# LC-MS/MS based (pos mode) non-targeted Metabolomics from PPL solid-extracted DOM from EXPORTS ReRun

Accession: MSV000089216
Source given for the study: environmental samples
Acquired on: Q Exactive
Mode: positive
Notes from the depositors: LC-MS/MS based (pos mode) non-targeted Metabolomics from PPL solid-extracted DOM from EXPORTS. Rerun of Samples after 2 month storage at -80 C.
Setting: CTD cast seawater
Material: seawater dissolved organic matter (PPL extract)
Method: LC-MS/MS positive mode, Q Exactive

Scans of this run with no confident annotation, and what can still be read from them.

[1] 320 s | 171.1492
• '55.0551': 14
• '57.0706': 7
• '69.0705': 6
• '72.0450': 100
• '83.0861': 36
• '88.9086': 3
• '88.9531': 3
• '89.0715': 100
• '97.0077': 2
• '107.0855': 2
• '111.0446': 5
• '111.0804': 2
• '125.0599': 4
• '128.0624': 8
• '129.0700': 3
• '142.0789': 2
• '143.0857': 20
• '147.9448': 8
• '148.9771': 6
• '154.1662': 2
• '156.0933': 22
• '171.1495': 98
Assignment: [M+H]+ of C9H18N2O; best candidate, uncertain: 3-Cyclohexyl-1,1-dimethylurea, CN(C)C(=O)NC1CCCCC1. Estimated probability 0.54.
Structure candidates for C9H18N2O [M+H]+, most likely first: 3-Cyclohexyl-1,1-dimethylurea, CN(C)C(=O)NC1CCCCC1 (0.54) | none of these (0.46)
Peak assignments: 55.0551 C4H7+ | 57.0706 C4H9+ | 69.0705 C5H9+ | 72.0450 C3H6NO+ | 83.0861 C6H11+ | 89.0715 C3H9N2O+ | 171.1495 C9H19N2O+ (precursor)

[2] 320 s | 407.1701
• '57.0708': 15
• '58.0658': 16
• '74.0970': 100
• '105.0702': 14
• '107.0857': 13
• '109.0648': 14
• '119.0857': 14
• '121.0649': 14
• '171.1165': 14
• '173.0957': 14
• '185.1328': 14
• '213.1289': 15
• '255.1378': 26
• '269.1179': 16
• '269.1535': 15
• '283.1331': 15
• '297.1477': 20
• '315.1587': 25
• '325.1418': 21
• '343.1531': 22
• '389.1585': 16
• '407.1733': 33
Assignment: Likely formula C21H26O8 ([M+H]+, ion C21H27O8+). Estimated probability 0.90.
Peak assignments: 57.0708 C4H9+ | 105.0702 C8H9+ | 107.0857 C8H11+ | 109.0648 C7H9O+ | 119.0857 C9H11+ | 121.0649 C8H9O+ | 171.1165 C13H15+ | 173.0957 C12H13O+ | 185.1328 C14H17+ | 213.1289 C15H17O+ | 255.1378 C17H19O2+ | 269.1179 C17H17O3+ | 269.1535 C18H21O2+ | 283.1331 C18H19O3+ | 407.1733 C21H27O8+ (precursor)

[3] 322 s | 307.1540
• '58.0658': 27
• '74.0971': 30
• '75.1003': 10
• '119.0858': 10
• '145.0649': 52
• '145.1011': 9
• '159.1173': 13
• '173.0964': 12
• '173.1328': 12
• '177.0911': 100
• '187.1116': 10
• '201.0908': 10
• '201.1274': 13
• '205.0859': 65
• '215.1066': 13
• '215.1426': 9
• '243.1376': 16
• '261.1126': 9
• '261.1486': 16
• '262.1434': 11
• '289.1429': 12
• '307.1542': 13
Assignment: Likely formula C17H22O5 ([M+H]+, ion C17H23O5+). Estimated probability 0.77.
Peak assignments: 119.0858 C9H11+ | 145.0649 C10H9O+ | 145.1011 C11H13+ | 159.1173 C12H15+ | 173.0964 C12H13O+ | 173.1328 C13H17+ | 177.0911 C11H13O2+ | 187.1116 C13H15O+ | 201.0908 C13H13O2+ | 201.1274 C14H17O+ | 205.0859 C12H13O3+ | 215.1066 C14H15O2+ | 261.1126 C15H17O4+ | 261.1486 C16H21O3+ | 307.1542 C17H23O5+ (precursor)
